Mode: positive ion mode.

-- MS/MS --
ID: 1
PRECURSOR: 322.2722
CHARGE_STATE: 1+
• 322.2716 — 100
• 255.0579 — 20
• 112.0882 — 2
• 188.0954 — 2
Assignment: Composition C18H37NNaO2+; not identified further. This ion alone may not settle the call. Elutes at 7.6 min.

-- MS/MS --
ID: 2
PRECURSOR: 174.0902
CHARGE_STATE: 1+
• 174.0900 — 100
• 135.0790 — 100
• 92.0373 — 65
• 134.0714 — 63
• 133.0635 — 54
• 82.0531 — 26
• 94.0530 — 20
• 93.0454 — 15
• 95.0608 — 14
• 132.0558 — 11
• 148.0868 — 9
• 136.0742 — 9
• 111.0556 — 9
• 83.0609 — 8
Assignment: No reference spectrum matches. No formula scored well. Fragments with one fitting formula: 134.0714 C7H8N3+, 132.0558 C7H6N3+. Elutes at 7.6 min.

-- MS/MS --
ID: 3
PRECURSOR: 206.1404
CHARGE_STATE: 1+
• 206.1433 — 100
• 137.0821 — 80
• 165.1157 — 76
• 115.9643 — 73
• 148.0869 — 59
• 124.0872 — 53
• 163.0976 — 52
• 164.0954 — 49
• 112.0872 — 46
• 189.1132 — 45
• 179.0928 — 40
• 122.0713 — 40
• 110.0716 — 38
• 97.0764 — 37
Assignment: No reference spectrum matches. No formula scored well. Precursor loses NH3 to 189.1132. Fragments with one fitting formula: 148.0869 C8H10N3+, 137.0821 C6H9N4+, 124.0872 C6H10N3+, 122.0713 C6H8N3+, 112.0872 C5H10N3+. Elutes at 7.6 min.

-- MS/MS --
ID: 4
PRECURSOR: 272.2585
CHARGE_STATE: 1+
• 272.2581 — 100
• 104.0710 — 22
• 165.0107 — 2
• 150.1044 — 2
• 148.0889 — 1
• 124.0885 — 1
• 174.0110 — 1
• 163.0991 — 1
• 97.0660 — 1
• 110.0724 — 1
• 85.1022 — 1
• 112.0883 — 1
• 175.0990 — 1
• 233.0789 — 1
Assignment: Tentative composition C16H34NO2+. A better scan would help confirm this. (p = 0.84). Elutes at 7.6 min.

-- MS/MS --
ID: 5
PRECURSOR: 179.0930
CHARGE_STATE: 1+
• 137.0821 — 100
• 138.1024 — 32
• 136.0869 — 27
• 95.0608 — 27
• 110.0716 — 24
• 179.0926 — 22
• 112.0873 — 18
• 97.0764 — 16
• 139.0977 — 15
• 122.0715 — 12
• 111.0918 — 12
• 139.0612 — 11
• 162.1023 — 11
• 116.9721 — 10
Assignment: Main product ions: 137.0821 C6H9N4+, 136.0869 C7H10N3+, 95.0608 C5H7N2+. Ion C8H11N4O+, likely [M+H]+ of C8H10N4O; structure open. (p = 0.82). Elutes at 7.6 min.

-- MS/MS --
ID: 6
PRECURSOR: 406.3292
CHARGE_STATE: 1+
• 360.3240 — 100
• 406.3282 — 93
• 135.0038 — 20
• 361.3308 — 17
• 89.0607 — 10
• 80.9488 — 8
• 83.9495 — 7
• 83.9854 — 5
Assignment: Tentative composition C23H45NNaO3+. A better scan would help confirm this. (p = 0.69). Elutes at 7.6 min.

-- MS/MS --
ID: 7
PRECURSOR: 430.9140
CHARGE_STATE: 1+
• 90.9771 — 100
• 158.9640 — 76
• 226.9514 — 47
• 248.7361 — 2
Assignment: Probably not a sample metabolite as such: salt cluster ion, C6H6O12Na7+. (p = 0.84). Elutes at 7.7 min.

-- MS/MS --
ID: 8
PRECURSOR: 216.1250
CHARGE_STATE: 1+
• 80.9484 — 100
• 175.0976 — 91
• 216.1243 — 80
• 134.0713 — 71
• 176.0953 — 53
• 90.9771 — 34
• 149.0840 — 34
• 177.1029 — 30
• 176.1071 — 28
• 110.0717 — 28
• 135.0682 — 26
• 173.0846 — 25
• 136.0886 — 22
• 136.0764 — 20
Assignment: Tentative composition C11H14N5+. This ion alone may not settle the call. Elutes at 7.7 min.

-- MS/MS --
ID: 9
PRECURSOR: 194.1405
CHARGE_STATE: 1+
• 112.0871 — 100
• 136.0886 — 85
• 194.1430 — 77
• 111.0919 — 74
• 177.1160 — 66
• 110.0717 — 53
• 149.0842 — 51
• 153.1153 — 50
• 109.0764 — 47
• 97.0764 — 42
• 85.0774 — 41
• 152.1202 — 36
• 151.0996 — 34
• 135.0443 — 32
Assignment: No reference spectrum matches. No formula scored well. Fragments with one fitting formula: 112.0871 C5H10N3+, 111.0919 C6H11N2+, 110.0717 C5H8N3+, 109.0764 C6H9N2+, 97.0764 C5H9N2+. Commonly read as 110.0717 (histidine immonium), though other structures fit. Elutes at 7.7 min.

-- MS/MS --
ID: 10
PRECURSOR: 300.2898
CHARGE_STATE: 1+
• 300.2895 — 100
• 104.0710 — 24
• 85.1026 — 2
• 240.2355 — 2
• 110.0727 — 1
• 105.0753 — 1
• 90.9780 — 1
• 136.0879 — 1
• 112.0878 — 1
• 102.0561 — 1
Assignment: Tentative composition C18H38NO2+. (p = 0.84). Elutes at 7.7 min.

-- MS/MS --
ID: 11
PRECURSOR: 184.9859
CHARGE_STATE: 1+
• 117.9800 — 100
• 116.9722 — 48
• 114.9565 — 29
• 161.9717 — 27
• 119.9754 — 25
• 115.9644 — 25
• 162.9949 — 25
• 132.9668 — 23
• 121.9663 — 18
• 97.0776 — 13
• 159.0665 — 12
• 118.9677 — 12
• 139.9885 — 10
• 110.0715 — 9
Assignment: Reads as inorganic or metal-containing ion. (p = 0.80). Elutes at 7.7 min.

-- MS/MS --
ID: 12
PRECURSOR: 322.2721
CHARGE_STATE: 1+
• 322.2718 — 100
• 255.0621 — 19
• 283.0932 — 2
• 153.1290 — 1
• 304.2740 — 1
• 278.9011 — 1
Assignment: Tentative composition C18H37NNaO2+. This ion alone may not settle the call. Elutes at 7.7 min.

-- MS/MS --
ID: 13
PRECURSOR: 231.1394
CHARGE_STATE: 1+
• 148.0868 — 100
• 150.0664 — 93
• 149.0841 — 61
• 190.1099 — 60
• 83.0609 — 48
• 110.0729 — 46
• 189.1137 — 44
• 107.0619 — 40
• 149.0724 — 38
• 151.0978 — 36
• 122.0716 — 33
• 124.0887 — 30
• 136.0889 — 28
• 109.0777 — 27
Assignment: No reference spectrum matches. No formula scored well. Fragments with one fitting formula: 83.0609 C4H7N2+. Elutes at 7.7 min.

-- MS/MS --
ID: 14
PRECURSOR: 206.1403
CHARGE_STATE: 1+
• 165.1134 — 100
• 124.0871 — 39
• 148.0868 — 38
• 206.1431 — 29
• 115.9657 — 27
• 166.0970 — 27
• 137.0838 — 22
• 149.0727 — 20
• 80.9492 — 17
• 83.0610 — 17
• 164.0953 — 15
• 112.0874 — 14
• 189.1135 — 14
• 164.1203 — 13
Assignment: Composition C10H16N5+; not identified further. A better scan would help confirm this. (p = 0.97). Elutes at 7.7 min.

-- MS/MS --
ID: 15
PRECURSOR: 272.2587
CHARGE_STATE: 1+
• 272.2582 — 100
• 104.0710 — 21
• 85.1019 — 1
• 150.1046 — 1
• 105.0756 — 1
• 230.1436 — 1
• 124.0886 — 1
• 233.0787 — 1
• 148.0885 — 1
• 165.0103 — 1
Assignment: Assigned ions: 104.0710 C4H10NO2+, 85.1019 C6H13+. [M+H]+ of C16H33NO2; probably 2-(Dodecyldimethylammonio)acetate, CCCCCCCCCCCC[N+](C)(C)CC(=O)[O-] or a near isomer. Class: Carboxylic acids and derivatives. (p = 0.78). Elutes at 7.7 min.
Chance of each structure for C16H33NO2 [M+H]+: 2-(Dodecyldimethylammonio)acetate, CCCCCCCCCCCC[N+](C)(C)CC(=O)[O-] (0.78); something else (0.22)

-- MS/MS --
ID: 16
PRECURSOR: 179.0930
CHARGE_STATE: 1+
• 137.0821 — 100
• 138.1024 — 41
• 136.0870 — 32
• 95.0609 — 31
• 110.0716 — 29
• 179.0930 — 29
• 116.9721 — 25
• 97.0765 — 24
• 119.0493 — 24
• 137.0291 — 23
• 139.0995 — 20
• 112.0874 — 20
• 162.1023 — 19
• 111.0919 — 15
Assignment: Fragment formulas: 137.0821 C6H9N4+, 136.0870 C7H10N3+, 110.0716 C5H8N3+, 95.0609 C5H7N2+. Ion C8H11N4O+, likely [M+H]+ of C8H10N4O; structure open. (p = 0.81). Elutes at 7.7 min.

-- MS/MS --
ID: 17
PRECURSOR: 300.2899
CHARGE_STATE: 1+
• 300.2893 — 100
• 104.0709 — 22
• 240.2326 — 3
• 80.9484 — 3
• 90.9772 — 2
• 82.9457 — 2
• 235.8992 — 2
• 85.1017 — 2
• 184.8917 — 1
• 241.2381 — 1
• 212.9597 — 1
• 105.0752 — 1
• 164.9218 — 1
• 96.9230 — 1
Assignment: Fragment formulas: 240.2326 C15H30NO+, 104.0709 C4H10NO2+. Tentative composition C18H38NO2+. (p = 0.84). Elutes at 7.8 min.

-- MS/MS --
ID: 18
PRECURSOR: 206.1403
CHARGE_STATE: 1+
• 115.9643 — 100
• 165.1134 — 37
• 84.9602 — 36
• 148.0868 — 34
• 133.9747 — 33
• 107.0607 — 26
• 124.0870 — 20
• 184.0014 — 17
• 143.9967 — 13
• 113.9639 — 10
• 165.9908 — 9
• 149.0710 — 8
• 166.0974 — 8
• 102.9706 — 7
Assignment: Composition C10H16N5+; not identified further. A better scan would help confirm this. Much of the strong signal is not assigned to this ion. Elutes at 7.8 min.

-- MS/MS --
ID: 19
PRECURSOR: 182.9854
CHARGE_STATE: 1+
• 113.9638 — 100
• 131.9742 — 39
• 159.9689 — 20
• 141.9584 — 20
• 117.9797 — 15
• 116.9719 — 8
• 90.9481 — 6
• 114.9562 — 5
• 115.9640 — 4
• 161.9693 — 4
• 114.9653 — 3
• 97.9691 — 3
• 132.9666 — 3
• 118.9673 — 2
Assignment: Reads as inorganic or metal-containing ion. (p = 0.80). Elutes at 7.8 min.

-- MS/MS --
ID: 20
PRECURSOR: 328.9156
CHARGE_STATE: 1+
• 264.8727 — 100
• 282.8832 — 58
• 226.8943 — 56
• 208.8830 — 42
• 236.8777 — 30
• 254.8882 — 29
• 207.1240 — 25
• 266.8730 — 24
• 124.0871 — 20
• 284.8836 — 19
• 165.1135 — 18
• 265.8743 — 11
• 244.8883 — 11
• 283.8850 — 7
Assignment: Reads as inorganic or metal-containing ion. (p = 0.80). Elutes at 7.9 min.

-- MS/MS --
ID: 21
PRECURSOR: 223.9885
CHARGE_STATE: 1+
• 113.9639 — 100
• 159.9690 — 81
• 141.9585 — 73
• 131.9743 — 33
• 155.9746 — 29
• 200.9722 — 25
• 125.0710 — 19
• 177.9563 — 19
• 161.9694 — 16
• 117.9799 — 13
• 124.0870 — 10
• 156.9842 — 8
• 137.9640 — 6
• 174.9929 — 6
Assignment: Reads as inorganic or metal-containing ion. (p = 0.80). Elutes at 7.9 min.

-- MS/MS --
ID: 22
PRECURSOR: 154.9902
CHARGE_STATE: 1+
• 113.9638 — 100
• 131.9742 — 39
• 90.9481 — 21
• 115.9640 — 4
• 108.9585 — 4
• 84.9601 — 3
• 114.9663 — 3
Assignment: Reads as inorganic or metal-containing ion. (p = 0.80). Elutes at 7.9 min.

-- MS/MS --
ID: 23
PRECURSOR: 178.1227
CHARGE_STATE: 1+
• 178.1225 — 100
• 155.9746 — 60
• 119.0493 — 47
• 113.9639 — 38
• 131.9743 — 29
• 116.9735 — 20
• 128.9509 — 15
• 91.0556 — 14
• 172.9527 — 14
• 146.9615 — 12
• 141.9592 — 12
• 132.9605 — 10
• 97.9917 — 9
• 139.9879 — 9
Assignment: Tentative composition C11H16NO+. Much of the strong signal is not assigned to this ion. Elutes at 7.9 min.

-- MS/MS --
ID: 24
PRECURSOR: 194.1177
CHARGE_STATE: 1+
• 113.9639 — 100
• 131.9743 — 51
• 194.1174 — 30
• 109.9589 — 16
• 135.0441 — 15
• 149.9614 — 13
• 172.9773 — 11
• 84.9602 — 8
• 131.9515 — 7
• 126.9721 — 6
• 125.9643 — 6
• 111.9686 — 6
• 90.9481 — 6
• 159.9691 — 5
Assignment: Tentative composition C11H16NO2+. Much of the strong signal is not assigned to this ion. Elutes at 7.9 min.

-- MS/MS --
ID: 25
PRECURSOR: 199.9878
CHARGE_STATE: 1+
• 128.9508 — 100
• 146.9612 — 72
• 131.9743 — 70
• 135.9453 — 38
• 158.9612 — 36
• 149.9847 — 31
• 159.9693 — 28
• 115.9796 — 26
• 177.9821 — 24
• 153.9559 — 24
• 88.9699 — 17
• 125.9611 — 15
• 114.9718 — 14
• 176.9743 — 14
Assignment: Reads as inorganic or metal-containing ion. (p = 0.80). Elutes at 7.9 min.

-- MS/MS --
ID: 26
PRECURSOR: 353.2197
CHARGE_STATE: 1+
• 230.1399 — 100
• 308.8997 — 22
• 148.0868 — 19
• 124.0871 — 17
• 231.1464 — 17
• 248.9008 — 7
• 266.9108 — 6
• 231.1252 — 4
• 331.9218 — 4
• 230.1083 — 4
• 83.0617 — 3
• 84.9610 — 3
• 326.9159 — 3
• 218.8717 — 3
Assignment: Probably not a sample metabolite as such: magnesium adduct ion, MgC13H35N3O4S+. (p = 0.71). Elutes at 7.9 min.

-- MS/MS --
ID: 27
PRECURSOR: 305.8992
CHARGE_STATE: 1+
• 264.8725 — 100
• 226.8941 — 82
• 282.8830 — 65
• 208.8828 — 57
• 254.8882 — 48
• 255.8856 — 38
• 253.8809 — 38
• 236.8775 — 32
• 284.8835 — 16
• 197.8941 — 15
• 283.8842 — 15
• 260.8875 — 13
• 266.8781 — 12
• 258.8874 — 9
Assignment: Reads as inorganic or metal-containing ion. (p = 0.80). Elutes at 8.0 min.

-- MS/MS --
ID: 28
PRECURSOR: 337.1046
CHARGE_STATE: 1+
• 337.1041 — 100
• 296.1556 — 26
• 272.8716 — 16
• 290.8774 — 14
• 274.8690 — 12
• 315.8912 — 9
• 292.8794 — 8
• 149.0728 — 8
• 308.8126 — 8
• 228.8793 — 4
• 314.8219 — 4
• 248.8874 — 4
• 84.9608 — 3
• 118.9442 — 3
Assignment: Composition C18H18NaO5+; not identified further. This ion alone may not settle the call. Elutes at 8.0 min.

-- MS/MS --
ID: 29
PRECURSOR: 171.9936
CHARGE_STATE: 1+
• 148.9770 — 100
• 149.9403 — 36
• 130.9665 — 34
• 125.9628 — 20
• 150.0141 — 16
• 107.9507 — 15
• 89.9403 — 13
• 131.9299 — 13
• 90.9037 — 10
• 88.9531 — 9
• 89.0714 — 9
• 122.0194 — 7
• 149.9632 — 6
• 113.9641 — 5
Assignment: Reads as inorganic or metal-containing ion. (p = 0.80). Elutes at 8.0 min.

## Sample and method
Listed for the study as a whole: Homo sapiens, environmental samples
Mass spectrometer: Orbitrap (Q-Exactive)
Study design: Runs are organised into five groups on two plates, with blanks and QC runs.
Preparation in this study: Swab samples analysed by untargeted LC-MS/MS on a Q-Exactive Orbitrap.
Material: swab
